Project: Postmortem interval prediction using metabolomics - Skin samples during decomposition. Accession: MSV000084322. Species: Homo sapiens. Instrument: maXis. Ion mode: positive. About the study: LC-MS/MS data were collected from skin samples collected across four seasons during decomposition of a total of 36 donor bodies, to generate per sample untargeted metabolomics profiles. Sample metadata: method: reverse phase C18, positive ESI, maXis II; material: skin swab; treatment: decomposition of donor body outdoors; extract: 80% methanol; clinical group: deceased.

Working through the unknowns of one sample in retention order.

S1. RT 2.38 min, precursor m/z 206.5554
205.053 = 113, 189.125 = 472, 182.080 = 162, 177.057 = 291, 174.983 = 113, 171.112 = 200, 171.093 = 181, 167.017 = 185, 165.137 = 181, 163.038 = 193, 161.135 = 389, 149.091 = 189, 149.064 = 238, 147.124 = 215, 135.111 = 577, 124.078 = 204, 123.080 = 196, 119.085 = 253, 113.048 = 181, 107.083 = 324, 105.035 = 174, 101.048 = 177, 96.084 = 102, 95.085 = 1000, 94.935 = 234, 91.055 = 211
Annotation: Not annotated.

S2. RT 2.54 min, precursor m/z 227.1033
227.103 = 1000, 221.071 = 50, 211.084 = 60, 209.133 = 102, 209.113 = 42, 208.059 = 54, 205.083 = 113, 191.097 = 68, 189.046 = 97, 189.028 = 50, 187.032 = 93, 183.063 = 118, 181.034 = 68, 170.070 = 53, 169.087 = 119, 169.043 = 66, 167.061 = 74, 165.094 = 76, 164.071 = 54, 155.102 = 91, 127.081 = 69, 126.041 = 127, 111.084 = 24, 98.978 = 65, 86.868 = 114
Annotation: Best ion formula, uncertain: C13H16NaO2+. Another ion of the same compound would help confirm this.

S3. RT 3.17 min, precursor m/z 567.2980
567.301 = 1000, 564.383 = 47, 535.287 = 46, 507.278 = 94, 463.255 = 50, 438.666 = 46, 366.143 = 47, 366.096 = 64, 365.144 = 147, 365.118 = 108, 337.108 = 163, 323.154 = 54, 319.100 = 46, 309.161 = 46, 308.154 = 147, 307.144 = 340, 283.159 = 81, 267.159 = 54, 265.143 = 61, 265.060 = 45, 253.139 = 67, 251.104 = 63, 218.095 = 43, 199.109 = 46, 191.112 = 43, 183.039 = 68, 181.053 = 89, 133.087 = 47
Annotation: Neutral losses: C2H4O2 to 507.278.

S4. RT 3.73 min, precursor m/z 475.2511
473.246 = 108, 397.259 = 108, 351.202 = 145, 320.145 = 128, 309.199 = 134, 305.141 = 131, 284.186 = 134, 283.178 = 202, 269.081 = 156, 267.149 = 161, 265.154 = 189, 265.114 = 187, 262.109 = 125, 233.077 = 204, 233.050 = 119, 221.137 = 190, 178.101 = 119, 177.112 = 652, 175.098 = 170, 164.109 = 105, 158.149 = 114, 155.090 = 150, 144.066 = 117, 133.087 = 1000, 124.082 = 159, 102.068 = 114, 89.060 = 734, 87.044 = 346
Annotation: Small ions: 89.060 C4H9O2+, 87.044 C4H7O2+. Commonly read as 89.060 (polyethylene glycol unit), though other structures fit.

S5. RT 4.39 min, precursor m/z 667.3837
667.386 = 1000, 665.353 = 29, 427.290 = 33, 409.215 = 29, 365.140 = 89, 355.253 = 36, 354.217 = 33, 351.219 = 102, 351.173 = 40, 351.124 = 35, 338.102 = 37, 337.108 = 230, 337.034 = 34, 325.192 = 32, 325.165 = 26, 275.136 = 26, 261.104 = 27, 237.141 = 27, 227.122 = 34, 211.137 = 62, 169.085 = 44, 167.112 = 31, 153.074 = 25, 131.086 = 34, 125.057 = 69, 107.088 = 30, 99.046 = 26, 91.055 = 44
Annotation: Small ions: 131.086 C10H11+, 99.046 C5H7O2+.

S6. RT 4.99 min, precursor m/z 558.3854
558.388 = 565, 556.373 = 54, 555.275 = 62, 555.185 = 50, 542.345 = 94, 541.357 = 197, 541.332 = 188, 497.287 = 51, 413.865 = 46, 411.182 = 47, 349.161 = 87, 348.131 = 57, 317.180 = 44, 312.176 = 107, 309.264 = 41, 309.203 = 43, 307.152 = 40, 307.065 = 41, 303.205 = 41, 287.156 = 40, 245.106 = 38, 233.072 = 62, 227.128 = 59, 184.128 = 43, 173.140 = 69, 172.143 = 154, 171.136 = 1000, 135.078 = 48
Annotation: Best ion formula, uncertain: C26H56NO11+. Another ion of the same compound would help confirm this.
Peaks: 171.136: C10H19O2+; 227.128: C12H19O4+; 541.357: C26H53O11+ (loss of NH3); 558.388: C26H56NO11+ (precursor)

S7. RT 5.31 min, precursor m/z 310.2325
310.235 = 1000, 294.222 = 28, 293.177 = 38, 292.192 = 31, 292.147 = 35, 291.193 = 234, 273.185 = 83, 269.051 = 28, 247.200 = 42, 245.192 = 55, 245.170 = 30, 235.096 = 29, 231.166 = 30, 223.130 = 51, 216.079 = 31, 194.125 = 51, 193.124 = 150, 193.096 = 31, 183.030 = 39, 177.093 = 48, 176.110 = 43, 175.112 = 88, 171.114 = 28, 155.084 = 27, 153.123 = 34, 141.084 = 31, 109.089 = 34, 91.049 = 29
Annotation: Best ion formula, uncertain: C16H33NNaO3+. Another ion of the same compound would help confirm this.

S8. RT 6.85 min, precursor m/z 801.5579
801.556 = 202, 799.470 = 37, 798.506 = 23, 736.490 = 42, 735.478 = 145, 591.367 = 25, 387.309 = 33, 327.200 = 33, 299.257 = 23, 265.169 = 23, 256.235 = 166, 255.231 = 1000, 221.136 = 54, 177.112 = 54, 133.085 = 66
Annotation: Tentatively CCCCCCCCCCCCCC(=O)OCCOCCOCCOCCOCCOCCOCCOCCOCCOCCOCCOCCOCCO or a related isomer (C40H80O15, [M+H]+). A better scan would help confirm this.
Peaks: 133.085: C6H13O3+; 177.112: C8H17O4+; 221.136: C10H21O5+; 255.231: C16H31O2+; 801.556: C40H81O15+ (precursor)
Candidates for C40H80O15 [M+H]+, with the chance of each: 0.66 CCCCCCCCCCCCCC(=O)OCCOCCOCCOCCOCCOCCOCCOCCOCCOCCOCCOCCOCCO; 0.34 not listed

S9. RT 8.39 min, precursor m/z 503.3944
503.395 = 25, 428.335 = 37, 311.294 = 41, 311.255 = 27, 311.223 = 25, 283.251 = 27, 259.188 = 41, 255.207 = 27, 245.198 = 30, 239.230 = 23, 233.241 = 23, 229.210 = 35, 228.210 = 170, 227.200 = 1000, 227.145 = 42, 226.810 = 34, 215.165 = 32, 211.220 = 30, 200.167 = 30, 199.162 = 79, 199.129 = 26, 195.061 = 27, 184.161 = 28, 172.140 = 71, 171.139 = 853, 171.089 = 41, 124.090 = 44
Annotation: Tentatively CCCCCCCCCCCC(=O)OCCOCCOCCOCCOC(=O)CCCCCCC or a related isomer (C28H54O7, [M+H]+).
Peaks: 171.139: C10H19O2+; 227.145: C16H19O+; 227.200: C14H27O2+; 259.188: C14H27O4+; 311.294: C20H39O2+; 503.395: C28H55O7+ (precursor)
Candidates for C28H54O7 [M+H]+, with the chance of each: 0.65 CCCCCCCCCCCC(=O)OCCOCCOCCOCCOC(=O)CCCCCCC; 0.35 not listed

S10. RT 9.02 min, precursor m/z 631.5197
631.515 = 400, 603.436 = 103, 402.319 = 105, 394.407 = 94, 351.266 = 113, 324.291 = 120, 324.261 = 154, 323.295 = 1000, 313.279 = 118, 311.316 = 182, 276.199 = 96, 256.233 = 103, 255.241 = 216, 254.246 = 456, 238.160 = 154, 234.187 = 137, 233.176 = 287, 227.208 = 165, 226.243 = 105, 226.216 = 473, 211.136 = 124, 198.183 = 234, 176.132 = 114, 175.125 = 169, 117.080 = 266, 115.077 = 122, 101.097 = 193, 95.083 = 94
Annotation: Small ions: 115.077 C6H11O2+.

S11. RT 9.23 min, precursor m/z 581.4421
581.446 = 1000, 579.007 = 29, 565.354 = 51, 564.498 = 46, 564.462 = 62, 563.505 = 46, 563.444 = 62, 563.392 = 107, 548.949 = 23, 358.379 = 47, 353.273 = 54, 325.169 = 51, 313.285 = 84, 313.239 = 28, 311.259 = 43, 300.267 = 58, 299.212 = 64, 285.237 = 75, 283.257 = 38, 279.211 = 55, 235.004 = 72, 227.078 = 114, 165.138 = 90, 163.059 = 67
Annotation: Best ion formula, uncertain: C32H62NaO7+. Another ion of the same compound would help confirm this.

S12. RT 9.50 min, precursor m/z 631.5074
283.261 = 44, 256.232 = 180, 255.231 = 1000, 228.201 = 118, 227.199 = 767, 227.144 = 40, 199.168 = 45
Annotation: Formula candidates: C36H72O6P+ 0.26.

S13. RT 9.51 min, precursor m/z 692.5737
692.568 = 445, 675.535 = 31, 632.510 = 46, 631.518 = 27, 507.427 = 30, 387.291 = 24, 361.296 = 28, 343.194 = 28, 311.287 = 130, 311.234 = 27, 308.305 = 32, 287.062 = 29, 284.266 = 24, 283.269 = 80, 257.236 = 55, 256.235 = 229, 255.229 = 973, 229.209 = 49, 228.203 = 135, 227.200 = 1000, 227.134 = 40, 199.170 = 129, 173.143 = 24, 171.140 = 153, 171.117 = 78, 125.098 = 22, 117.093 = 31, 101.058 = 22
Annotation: Best ion formula, uncertain: C38H78NO9+. A better scan would help confirm this.

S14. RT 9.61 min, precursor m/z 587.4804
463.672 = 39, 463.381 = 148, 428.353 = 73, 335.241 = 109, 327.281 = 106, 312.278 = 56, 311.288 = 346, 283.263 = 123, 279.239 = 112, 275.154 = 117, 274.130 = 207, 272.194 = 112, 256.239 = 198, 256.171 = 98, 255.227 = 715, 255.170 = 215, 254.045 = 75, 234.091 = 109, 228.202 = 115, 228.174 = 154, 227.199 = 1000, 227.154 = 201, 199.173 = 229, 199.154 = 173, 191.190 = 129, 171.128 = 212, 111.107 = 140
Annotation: Best ion formula, uncertain: C34H67O7+. A better scan would help confirm this. Much of the strong signal is not assigned to this ion.
